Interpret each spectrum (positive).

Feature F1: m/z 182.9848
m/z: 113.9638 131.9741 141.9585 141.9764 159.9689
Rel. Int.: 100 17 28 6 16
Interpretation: Reads as inorganic or metal-containing ion. Estimated probability 0.80. RT 11.7 min.

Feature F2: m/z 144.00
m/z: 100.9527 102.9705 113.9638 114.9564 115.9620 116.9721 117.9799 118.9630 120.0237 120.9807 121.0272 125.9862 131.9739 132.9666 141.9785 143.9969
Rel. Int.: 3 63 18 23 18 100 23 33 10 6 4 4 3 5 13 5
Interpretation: Reads as inorganic or metal-containing ion. Estimated probability 0.80. RT 11.8 min.

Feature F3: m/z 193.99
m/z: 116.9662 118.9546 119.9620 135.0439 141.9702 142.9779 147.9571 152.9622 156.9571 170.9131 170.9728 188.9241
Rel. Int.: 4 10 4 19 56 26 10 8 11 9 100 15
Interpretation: Reads as inorganic or metal-containing ion. Estimated probability 0.80. RT 11.8 min.

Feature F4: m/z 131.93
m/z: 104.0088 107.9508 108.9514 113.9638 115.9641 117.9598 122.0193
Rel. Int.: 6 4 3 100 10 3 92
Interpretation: Reads as inorganic or metal-containing ion. Estimated probability 0.80. RT 11.7 min.

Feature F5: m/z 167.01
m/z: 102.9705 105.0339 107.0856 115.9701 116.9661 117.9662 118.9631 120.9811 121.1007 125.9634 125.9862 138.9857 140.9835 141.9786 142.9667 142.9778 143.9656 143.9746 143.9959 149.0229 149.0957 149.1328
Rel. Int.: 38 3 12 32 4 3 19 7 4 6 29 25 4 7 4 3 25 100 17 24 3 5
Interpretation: Reads as inorganic or metal-containing ion. Estimated probability 0.80. RT 11.8 min.

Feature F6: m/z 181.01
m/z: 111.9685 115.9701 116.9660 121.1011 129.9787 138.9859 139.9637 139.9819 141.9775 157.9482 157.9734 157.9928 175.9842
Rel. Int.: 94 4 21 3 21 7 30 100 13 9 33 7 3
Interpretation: Reads as inorganic or metal-containing ion. Estimated probability 0.80. RT 11.7 min.

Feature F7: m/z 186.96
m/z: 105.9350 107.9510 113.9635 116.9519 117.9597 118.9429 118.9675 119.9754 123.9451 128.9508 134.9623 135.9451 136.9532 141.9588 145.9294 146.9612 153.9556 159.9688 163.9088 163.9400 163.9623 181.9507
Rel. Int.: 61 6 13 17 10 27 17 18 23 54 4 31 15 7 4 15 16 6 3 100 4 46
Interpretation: Reads as inorganic or metal-containing ion. Estimated probability 0.80. RT 11.8 min.

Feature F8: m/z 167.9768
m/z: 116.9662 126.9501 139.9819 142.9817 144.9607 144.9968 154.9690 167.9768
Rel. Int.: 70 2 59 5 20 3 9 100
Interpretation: Reads as inorganic or metal-containing ion. Estimated probability 0.80. RT 11.8 min.

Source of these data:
Instrument: qExactive
Study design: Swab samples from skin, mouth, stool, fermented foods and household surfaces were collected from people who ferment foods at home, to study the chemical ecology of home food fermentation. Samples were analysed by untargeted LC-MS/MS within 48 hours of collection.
Run details: method: C18 reversed phase, positive mode, QExactive, data-dependent MS/MS; run type: blank
Study: Fermentation Festival Samples GNPS
Keywords: Fermentation
